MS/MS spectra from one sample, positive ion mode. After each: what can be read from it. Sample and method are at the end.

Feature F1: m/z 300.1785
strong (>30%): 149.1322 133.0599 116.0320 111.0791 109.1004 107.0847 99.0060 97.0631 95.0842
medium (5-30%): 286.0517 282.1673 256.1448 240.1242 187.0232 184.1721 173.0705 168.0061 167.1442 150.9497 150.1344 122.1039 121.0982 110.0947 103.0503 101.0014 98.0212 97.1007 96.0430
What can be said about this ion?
Tentative composition C15H26NO5+. This scan alone may not settle the call. tR 7.1 min.
Peak formulas, by exact mass: 95.0842 = C7H11+; 96.0430 = C5H6NO+; 97.0631 = C6H9O+; 97.1007 = C7H13+; 98.0212 = C4H4NO2+; 99.0060 = C4H3O3+; 107.0847 = C8H11+ (C7H15NO5 lost); 109.1004 = C8H13+ (C7H13NO5 lost); 110.0947 = C7H12N+ (C8H14O5 lost); 111.0791 = C7H11O+ (C8H15NO4 lost); 116.0320 = C4H6NO3+ (C11H20O2 lost); 149.1322 = C11H17+ (C4H9NO5 lost); 240.1242 = C12H18NO4+ (C3H8O lost); 282.1673 = C15H24NO4+ (H2O lost)

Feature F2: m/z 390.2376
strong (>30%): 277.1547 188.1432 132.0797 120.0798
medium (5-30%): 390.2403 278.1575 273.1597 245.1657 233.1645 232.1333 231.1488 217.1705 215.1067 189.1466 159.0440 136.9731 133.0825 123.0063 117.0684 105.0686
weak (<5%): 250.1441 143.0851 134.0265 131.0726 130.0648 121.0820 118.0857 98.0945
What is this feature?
Tentative composition C21H32N3O4+. tR 6.9 min.
Peak formulas, by exact mass: 105.0686 = C8H9+; 117.0684 = C9H9+; 132.0797 = C9H10N+; 159.0440 = C10H7O2+; 188.1432 = C13H18N+; 215.1067 = C14H15O2+ (C7H17N3O2 lost); 217.1705 = C14H21N2+ (C7H11NO4 lost); 231.1488 = C14H19N2O+ (C7H13NO3 lost); 232.1333 = C14H18NO2+ (C7H14N2O2 lost); 233.1645 = C14H21N2O+ (C7H11NO3 lost); 245.1657 = C15H21N2O+ (C6H11NO3 lost); 273.1597 = C16H21N2O2+ (C5H11NO2 lost); 390.2403 = C21H32N3O4+ precursor

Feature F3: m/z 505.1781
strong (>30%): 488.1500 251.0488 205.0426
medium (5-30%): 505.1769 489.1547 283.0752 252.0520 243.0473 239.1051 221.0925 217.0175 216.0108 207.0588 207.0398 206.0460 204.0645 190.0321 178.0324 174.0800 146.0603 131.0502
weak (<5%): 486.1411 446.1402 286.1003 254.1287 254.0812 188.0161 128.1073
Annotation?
C28H29N2O5S+; most likely C28H28N2O5S as [M+H]+. No structure assigned. tR 7.7 min.
Peak formulas, by exact mass: 128.1073 = C7H14NO+; 146.0603 = C9H8NO+; 178.0324 = C9H8NOS+; 188.0161 = C10H6NOS+; 190.0321 = C10H8NOS+; 204.0645 = C11H10NO3+; 205.0426 = C10H9N2OS+; 207.0588 = C10H11N2OS+; 216.0108 = C11H6NO2S+; 243.0473 = C14H11O2S+; 446.1402 = C26H24NO4S+ (C2H5NO lost); 488.1500 = C28H26NO5S+ (NH3 lost); 505.1769 = C28H29N2O5S+ precursor

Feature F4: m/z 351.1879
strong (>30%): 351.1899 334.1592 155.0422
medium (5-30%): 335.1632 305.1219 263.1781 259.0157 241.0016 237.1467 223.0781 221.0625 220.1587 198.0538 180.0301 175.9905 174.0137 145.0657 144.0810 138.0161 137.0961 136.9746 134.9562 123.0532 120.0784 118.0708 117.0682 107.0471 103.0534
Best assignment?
Tentative composition C16H28N2NaO5+. tR 7.3 min.
Peak formulas, by exact mass: 103.0534 = C8H7+; 137.0961 = C9H13O+; 144.0810 = C10H10N+; 145.0657 = C10H9O+; 155.0422 = C4H8N2NaO3+ (C12H20O2 lost); 334.1592 = C16H25NNaO5+ (NH3 lost); 351.1899 = C16H28N2NaO5+ precursor

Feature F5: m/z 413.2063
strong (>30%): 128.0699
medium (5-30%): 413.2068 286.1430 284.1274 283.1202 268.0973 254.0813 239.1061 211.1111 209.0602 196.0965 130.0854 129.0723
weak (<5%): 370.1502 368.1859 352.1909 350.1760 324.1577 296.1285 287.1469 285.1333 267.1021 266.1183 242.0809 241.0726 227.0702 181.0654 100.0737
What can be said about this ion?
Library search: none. Ranked ion formulas (unconfirmed): C23H29N2O5+ 0.58; C20H33N2O5S+ 0.34. The first would be C23H28N2O5 as [M+H]+. Under C23H29N2O5+: fragment formulas: 368.1859 C22H26NO4+, 296.1285 C18H18NO3+, 286.1430 C17H20NO3+, 284.1274 C17H18NO3+, 283.1202 C20H15N2+, 268.0973 C16H14NO3+, 254.0813 C15H12NO3+, 239.1061 C16H15O2+, 211.1111 C15H15O+, 209.0602 C14H9O2+, 196.0965 C10H14NO3+, 130.0854 C6H12NO2+, 128.0699 C6H10NO2+. tR 7.5 min.

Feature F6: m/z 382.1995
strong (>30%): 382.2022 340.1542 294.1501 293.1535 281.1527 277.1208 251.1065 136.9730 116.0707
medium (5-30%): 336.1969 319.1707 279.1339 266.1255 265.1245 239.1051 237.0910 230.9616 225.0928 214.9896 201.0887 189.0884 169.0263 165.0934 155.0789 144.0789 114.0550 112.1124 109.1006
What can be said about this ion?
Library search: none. Formula: undetermined. Mass differences fit C3H6 to 340.1542, CH2O2 to 336.1969. Small ions: 116.0707 C5H10NO2+, 114.0550 C5H8NO2+, 112.1124 C7H14N+. tR 7.1 min.

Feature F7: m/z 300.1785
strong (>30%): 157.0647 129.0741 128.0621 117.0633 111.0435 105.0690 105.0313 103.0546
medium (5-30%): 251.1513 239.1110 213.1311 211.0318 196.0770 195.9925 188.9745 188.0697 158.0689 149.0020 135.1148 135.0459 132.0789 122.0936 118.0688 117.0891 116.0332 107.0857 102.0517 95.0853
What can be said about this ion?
Tentative composition C15H26NO5+. tR 7.4 min.
Peak formulas, by exact mass: 95.0853 = C7H11+; 103.0546 = C8H7+ (C7H19NO5 lost); 105.0313 = C7H5O+ (C8H21NO4 lost); 105.0690 = C8H9+ (C7H17NO5 lost); 107.0857 = C8H11+ (C7H15NO5 lost); 111.0435 = C6H7O2+ (C9H19NO3 lost); 116.0332 = C4H6NO3+ (C11H20O2 lost); 117.0891 = C6H13O2+ (C9H13NO3 lost); 132.0789 = C9H10N+ (C6H16O5 lost); 135.1148 = C10H15+ (C5H11NO5 lost); 157.0647 = C11H9O+ (C4H17NO4 lost)

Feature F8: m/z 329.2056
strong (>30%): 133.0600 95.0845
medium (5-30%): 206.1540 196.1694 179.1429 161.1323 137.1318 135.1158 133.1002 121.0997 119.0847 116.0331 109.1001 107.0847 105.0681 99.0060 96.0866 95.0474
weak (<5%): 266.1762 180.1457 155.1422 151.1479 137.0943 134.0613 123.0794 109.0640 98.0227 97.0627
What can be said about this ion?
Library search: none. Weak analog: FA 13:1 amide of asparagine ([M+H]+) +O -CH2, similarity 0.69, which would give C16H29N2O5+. Ranked ion formulas (unconfirmed): C16H29N2O5+ 0.18. Small ions: 116.0331 C4H6NO3+. tR 7.3 min.

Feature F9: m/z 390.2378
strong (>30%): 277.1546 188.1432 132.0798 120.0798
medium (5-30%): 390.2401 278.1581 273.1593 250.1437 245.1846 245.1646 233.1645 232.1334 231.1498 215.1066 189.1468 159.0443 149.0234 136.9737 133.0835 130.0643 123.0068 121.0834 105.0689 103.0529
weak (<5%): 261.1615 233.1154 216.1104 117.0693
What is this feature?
Tentative composition C21H32N3O4+. tR 6.9 min.
Peak formulas, by exact mass: 103.0529 = C8H7+; 105.0689 = C8H9+; 117.0693 = C9H9+; 130.0643 = C9H8N+; 132.0798 = C9H10N+; 149.0234 = C8H5O3+; 159.0443 = C10H7O2+; 188.1432 = C13H18N+; 215.1066 = C14H15O2+ (C7H17N3O2 lost); 231.1498 = C14H19N2O+ (C7H13NO3 lost); 232.1334 = C14H18NO2+ (C7H14N2O2 lost); 233.1154 = C14H17O3+ (C7H15N3O lost); 233.1645 = C14H21N2O+ (C7H11NO3 lost); 245.1646 = C15H21N2O+ (C6H11NO3 lost); 245.1846 = C12H25N2O3+ (C9H7NO lost); 250.1437 = C14H20NO3+ (C7H12N2O lost); 261.1615 = C20H21+ (CH11N3O4 lost); 273.1593 = C16H21N2O2+ (C5H11NO2 lost); 390.2401 = C21H32N3O4+ precursor

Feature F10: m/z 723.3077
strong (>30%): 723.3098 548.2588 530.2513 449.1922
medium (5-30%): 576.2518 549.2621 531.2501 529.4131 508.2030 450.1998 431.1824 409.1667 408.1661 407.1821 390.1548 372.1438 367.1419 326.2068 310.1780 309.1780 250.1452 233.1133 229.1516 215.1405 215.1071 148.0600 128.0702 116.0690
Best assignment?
Tentative composition C33H47N4O14+. tR 7.6 min.
Peak formulas, by exact mass: 116.0690 = C5H10NO2+; 128.0702 = C6H10NO2+; 148.0600 = C5H10NO4+; 215.1071 = C14H15O2+; 215.1405 = C15H19O+; 229.1516 = C11H21N2O3+; 310.1780 = C20H24NO2+; 508.2030 = C21H34NO13+; 576.2518 = C28H38N3O10+ (C5H9NO4 lost); 723.3098 = C33H47N4O14+ precursor

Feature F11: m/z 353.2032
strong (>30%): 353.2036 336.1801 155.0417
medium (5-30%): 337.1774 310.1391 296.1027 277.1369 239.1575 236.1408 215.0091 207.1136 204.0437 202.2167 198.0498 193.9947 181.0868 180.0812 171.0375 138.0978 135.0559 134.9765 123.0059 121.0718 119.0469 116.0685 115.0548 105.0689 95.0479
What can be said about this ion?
Tentative composition C16H30N2NaO5+. This scan alone may not settle the call. tR 7.7 min.
Peak formulas, by exact mass: 105.0689 = C8H9+; 115.0548 = C9H7+; 116.0685 = C5H10NO2+; 121.0718 = C5H10N2Na+; 135.0559 = C7H7N2O+; 155.0417 = C4H8N2NaO3+ (C12H22O2 lost); 180.0812 = C13H10N+ (C3H20NNaO5 lost); 202.2167 = C12H28NO+ (C4H2NNaO4 lost); 277.1369 = C14H22NaO4+ (C2H8N2O lost); 336.1801 = C16H27NNaO5+ (NH3 lost); 353.2036 = C16H30N2NaO5+ precursor

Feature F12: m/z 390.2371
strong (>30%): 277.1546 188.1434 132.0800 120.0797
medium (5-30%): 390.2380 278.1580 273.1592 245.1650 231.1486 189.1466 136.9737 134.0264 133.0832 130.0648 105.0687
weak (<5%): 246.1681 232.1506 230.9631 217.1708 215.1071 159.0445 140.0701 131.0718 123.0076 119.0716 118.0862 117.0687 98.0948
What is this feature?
Tentative composition C21H32N3O4+. tR 6.9 min.
Peak formulas, by exact mass: 98.0948 = C6H12N+; 105.0687 = C8H9+; 130.0648 = C9H8N+; 132.0800 = C9H10N+; 188.1434 = C13H18N+; 231.1486 = C14H19N2O+ (C7H13NO3 lost); 245.1650 = C15H21N2O+ (C6H11NO3 lost); 273.1592 = C16H21N2O2+ (C5H11NO2 lost); 390.2380 = C21H32N3O4+ precursor

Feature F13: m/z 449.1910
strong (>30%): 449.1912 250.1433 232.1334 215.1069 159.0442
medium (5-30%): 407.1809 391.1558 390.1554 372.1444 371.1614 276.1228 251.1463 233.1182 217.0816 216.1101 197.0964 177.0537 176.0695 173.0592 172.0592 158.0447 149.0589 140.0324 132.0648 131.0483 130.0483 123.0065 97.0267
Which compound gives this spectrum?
[M+H]+ of C22H28N2O8; a weak lead is CC(=O)NC1CC(=O)OC1C(O)C(=O)NC(CC(C)C)C1Cc2cccc(O)c2C(=O)O1 or something close to it. tR 6.9 min.
Candidates for C22H28N2O8 [M+H]+, with the chance of each: CC(=O)NC1CC(=O)OC1C(O)C(=O)NC(CC(C)C)C1Cc2cccc(O)c2C(=O)O1: 0.42; something else: 0.58
Peak formulas, by exact mass: 97.0267 = C5H5O2+; 130.0483 = C5H8NO3+; 131.0483 = C9H7O+; 132.0648 = C5H10NO3+; 140.0324 = C6H6NO3+; 149.0589 = C9H9O2+; 158.0447 = C6H8NO4+; 159.0442 = C10H7O2+; 172.0592 = C7H10NO4+; 173.0592 = C11H9O2+; 176.0695 = C10H10NO2+; 177.0537 = C10H9O3+; 197.0964 = C14H13O+; 215.1069 = C14H15O2+; 217.0816 = C8H13N2O5+; 232.1334 = C14H18NO2+; 250.1433 = C14H20NO3+ (C8H9NO5 lost); 276.1228 = C15H18NO4+ (C7H11NO4 lost); 371.1614 = C20H23N2O5+ (C2H6O3 lost); 372.1444 = C20H22NO6+ (C2H7NO2 lost); 390.1554 = C20H24NO7+ (C2H5NO lost); 407.1809 = C20H27N2O7+ (C2H2O lost); 449.1912 = C22H29N2O8+ precursor

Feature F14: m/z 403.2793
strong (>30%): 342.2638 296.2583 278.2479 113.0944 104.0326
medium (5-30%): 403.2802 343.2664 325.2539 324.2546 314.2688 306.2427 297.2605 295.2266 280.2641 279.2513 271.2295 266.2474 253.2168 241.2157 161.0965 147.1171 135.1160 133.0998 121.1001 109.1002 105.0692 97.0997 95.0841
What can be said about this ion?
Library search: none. Ranked ion formulas (unconfirmed): C20H39N2O6+ 0.12. Small ions: 104.0326 C3H6NO3+, 97.0997 C7H13+. tR 7.8 min.

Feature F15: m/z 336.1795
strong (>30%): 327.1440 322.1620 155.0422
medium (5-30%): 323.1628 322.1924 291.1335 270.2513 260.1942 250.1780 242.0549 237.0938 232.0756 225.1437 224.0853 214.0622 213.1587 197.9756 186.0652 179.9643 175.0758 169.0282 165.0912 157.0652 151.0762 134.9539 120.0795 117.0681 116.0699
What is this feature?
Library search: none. Formula: undetermined. Mass differences fit C3H2O3 to 250.1780. Small ions: 116.0699 C5H10NO2+. tR 7.1 min.

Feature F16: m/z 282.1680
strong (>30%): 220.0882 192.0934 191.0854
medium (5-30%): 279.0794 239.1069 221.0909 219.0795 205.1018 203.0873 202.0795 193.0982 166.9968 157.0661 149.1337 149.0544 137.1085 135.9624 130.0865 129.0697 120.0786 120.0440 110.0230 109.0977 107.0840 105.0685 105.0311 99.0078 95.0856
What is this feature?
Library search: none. Formula: undetermined. Small ions: 99.0078 C4H3O3+, 95.0856 C7H11+. tR 7.1 min.

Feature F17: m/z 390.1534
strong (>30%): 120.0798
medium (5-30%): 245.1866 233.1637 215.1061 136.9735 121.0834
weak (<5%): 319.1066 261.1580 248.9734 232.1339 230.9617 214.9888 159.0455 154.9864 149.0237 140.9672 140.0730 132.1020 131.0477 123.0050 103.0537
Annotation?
C20H24NO7+; most likely C20H23NO7 as [M+H]+. No structure assigned. This scan alone may not settle the call. tR 6.9 min.
Candidates for C20H23NO7 [M+H]+, with the chance of each: AI-77-F, CC(C)CC(NC(=O)C(O)C1C=CC(=O)O1)C1Cc2cccc(O)c2C(=O)O1: 0.27; something else: 0.73
Peak formulas, by exact mass: 149.0237 = C8H5O3+; 215.1061 = C14H15O2+ (C6H9NO5 lost)

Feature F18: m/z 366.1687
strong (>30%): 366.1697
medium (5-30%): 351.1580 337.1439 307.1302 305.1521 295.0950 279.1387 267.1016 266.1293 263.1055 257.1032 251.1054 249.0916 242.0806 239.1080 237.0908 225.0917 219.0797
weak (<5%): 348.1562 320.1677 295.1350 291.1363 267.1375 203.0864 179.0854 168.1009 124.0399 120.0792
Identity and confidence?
Likely metal adduct ion. tR 6.7 min.

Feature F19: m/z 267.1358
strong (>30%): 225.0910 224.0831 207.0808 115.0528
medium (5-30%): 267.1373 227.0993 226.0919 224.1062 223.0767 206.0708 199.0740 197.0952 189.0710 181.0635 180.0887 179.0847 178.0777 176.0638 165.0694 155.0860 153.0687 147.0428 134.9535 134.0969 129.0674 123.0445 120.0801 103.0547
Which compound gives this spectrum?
Likely calcium adduct ion: CaC9H25NO5+. tR 6.7 min.

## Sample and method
Source: Photorhabdus or Xenorhabdus
Mass spectrometer: impact
Preparation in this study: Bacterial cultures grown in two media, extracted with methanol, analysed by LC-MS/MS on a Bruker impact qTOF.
Sample: extract: methanol; method: Bruker impact qTOF LC-MS/MS; material: bacterial culture extract
Study: PhotoXeno Thai screen
